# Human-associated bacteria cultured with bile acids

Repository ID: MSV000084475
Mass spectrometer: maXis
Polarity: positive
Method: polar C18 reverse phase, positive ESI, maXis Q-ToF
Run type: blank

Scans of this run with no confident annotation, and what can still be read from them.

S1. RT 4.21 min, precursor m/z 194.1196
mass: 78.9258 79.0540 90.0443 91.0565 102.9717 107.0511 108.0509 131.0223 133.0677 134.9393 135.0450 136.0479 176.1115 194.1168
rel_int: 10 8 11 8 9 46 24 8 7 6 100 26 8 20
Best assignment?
Precursor loses C3H9N to 135.0450.

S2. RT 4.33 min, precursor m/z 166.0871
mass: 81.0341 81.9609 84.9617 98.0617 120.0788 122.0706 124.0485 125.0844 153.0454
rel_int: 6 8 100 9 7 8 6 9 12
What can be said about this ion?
Best ion formula, uncertain: C9H12NO2+. A better scan would help confirm this. Much of the strong signal is not assigned to this ion.

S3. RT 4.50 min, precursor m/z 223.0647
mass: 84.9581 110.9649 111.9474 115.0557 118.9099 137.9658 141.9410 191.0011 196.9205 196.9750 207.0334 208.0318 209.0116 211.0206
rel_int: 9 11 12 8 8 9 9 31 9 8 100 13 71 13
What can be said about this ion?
Best ion formula, uncertain: C9H19S3+. A better scan would help confirm this. Much of the strong signal is not assigned to this ion.

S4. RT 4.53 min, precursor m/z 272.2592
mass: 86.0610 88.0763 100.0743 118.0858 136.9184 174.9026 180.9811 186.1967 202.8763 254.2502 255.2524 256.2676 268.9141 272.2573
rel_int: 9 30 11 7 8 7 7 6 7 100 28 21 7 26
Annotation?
Best ion formula, uncertain: C16H34NO2+.

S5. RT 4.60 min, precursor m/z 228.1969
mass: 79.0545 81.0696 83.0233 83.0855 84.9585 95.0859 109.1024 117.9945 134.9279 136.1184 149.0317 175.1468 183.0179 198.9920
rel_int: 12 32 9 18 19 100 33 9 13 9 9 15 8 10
annotation: [C6H7+] [C6H9+] - [C6H11+] - [C7H11+] - - - - - - - -
What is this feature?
Best ion formula, uncertain: C13H26NO2+. (p = 0.57)

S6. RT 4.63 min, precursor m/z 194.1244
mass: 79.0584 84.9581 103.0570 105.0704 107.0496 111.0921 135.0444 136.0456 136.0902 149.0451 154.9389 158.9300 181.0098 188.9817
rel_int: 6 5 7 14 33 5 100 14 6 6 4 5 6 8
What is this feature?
No confident match or formula.

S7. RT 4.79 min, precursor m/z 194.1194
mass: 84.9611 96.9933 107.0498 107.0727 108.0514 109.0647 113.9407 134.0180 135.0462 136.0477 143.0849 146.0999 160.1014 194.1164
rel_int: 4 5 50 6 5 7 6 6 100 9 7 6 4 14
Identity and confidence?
Precursor loses C3H9N to 135.0462. Small ions: 107.0498 C7H7O+.

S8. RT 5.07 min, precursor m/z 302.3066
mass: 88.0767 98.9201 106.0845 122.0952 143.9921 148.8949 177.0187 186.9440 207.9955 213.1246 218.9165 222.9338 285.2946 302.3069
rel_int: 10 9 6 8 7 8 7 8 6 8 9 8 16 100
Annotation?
Composition C18H40NO2+; not identified further. A better scan would help confirm this.

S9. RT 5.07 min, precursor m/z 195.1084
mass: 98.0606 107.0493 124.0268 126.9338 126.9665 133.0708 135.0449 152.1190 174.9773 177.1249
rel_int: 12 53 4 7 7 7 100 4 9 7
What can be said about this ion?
Unassigned.

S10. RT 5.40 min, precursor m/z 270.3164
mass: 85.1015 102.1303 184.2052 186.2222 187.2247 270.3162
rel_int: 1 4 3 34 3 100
annotation: [C6H13+] - [C12H26N+] [C12H28N+] - [C18H40N+ precursor]
Identity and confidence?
Composition C18H40N+; not identified further. Likely class: Organonitrogen compounds. A better scan would help confirm this. (p = 0.97)

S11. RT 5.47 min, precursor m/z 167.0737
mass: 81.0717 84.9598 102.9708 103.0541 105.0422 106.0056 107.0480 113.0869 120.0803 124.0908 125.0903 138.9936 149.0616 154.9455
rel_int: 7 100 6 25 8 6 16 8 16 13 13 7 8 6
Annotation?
No annotation.

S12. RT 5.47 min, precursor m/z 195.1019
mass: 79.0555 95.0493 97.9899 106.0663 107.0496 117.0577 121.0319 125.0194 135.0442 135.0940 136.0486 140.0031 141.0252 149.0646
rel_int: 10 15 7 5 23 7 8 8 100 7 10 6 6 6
annotation: - [C6H7O+] - - [C7H7O+] - - - [C8H7O2+] - - - - -
Annotation?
Likely formula C11H14O3 ([M+H]+, ion C11H15O3+). A better scan would help confirm this. (p = 0.79)

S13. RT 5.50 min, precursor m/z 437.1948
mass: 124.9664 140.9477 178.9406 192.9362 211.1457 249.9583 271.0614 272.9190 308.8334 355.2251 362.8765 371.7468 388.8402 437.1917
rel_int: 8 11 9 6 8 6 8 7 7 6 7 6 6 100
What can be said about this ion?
Best ion formula, uncertain: C24H30NaO6+. A better scan would help confirm this.

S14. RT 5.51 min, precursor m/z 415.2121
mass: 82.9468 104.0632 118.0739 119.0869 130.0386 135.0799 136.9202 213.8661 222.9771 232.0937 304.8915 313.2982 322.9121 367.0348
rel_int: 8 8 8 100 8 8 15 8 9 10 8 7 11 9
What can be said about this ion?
Composition C24H31O6+; not identified further. A better scan would help confirm this.

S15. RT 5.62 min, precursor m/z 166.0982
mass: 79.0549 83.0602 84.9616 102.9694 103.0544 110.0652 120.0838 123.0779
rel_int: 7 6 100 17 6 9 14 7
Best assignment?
Best ion formula, uncertain: C8H12N3O+. A better scan would help confirm this. Much of the strong signal is not assigned to this ion.

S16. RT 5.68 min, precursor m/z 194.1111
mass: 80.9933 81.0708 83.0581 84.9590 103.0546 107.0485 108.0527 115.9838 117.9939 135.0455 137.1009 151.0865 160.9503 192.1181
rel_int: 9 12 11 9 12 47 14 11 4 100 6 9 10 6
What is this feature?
Not annotated.

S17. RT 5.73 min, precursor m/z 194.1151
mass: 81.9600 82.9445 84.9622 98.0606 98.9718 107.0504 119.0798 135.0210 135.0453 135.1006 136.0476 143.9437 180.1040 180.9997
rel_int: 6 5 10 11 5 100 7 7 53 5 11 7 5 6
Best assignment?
Small ions: 135.1006 C6H15O3+, 98.0606 C5H8NO+.

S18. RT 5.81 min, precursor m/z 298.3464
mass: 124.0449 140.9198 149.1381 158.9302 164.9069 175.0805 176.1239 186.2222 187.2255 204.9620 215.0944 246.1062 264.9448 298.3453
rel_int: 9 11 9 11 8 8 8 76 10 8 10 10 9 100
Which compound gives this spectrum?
Composition C20H44N+; not identified further.

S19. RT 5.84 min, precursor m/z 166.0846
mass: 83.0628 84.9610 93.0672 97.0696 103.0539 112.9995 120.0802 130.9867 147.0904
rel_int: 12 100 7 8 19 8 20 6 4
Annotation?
Small ions: 120.0802 C8H10N+, 103.0539 C8H7+. Commonly read as 120.0802 (phenylalanine immonium), though other structures fit.

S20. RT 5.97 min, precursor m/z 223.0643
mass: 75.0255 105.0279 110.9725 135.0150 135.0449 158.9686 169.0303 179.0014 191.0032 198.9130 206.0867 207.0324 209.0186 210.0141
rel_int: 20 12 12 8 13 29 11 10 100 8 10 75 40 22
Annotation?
Best ion formula, uncertain: C9H19S3+. Much of the strong signal is not assigned to this ion.

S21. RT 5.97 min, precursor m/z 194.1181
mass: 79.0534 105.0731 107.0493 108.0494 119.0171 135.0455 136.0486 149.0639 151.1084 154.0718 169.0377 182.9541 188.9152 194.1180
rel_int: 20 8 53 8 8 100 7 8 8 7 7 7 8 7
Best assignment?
Composition C11H16NO2+; not identified further. A better scan would help confirm this.

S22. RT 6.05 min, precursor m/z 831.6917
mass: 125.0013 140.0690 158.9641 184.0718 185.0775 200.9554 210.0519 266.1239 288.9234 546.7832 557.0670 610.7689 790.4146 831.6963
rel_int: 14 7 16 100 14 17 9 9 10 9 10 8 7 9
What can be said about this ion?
Best ion formula, uncertain: C47H96N2O7P+. A better scan would help confirm this.

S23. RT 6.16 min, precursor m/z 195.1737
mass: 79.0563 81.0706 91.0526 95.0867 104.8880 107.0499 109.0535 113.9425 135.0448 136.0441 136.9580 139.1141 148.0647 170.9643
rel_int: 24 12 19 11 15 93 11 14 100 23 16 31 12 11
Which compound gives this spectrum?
Composition C13H23O+; not identified further. A better scan would help confirm this. Much of the strong signal is not assigned to this ion.

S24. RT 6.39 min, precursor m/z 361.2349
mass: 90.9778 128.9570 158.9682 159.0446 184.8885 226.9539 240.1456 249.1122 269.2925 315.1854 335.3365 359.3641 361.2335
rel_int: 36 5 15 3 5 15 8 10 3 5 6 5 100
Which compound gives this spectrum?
Best ion formula, uncertain: C20H34NaO4+. A better scan would help confirm this.

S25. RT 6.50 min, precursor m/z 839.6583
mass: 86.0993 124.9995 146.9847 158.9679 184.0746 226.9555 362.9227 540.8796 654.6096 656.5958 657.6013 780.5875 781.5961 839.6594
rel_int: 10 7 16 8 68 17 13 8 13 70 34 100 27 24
annotation: - - [C4H4O4P+] - [C12H10NO+] - - - - - - [C43H84NNaO7P+] - [C46H93N2NaO7P+ precursor]
Annotation?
A weak lead: SM 41:1;O3, C46H93N2O7P, [M+Na]+. (p = 0.59)

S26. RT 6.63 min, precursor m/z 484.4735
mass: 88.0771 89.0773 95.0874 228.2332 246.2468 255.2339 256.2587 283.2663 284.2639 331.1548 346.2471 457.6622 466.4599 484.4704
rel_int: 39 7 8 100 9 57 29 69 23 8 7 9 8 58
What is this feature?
Best ion formula, uncertain: C30H62NO3+. A better scan would help confirm this.

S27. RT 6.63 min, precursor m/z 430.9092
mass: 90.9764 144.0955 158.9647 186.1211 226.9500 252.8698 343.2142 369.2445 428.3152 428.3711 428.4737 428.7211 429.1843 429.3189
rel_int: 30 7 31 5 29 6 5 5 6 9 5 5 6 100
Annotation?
Likely inorganic or metal-containing ion. (p = 0.80)

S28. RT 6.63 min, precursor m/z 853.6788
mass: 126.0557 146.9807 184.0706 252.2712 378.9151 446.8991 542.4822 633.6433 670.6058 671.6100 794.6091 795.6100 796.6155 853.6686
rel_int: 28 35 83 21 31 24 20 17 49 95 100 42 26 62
annotation: [C6H8NO2+] - - - - - - - - - [C46H85NO7P+] - - -
Identity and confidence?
Best ion formula, uncertain: C49H94N2O7P+.

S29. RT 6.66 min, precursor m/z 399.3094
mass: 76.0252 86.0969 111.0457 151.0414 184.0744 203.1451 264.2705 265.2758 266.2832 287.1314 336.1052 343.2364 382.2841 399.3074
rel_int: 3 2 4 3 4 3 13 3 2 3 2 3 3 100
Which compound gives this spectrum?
Precursor loses NH3 to 382.2841. Small ions: 86.0969 C5H12N+.
